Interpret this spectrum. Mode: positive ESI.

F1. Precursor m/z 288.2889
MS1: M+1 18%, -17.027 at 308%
(56.0224 18), (57.0702 25) (C4H9+),
(63.0665 20), (85.1013 21) (C6H13+),
(141.9135 22), (149.0587 21),
(174.2206 26), (228.7740 27),
(271.2636 100) (C17H35O2+ (loss of NH3))
What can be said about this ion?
Tentatively FA 17:0, CCCCCCCCCCCCCCCCC(=O)O or a related isomer (C17H34O2, [M+NH4]+). Observed at 37.5 min.
Ranked candidates for C17H34O2 [M+NH4]+: FA 17:0, CCCCCCCCCCCCCCCCC(=O)O (0.56); 2,11-dimethylpentadecanoic acid, CCCCC(C)CCCCCCCCC(C)C(=O)O (0.04); other (0.40)

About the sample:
Sample origin: Mus musculus
Mass spectrometer: Thermo Exactive Plus Orbitrap
Treatment: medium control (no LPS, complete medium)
Time: 9 h
Material: bone marrow-derived macrophages
Method: HILIC, positive mode
Genotype: wild type
Sample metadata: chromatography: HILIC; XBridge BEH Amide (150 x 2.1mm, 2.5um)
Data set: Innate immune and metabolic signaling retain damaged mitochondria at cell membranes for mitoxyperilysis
